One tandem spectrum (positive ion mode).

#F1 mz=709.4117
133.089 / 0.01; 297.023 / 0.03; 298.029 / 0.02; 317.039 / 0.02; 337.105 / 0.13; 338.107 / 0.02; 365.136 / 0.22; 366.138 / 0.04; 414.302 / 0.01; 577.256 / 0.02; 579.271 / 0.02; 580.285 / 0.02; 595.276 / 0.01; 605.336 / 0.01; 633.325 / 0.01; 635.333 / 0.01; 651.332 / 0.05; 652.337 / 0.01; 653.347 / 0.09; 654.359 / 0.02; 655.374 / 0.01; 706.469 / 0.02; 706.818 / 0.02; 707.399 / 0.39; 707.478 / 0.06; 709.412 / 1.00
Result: Tentative formulas, best first: C31H66O15P+ (75% of fragment height); C36H62NaO12+ (73% of fragment height). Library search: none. RT 9.7 min.

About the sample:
Organism: Homo sapiens
Instrument: maXis
Study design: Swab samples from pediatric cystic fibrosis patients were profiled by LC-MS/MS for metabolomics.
Method: maXis LC-MS/MS
Clinical group: pediatric cystic fibrosis
Dataset: Pediatric CF samples
Keywords: Cystic fibrosis, pediatric
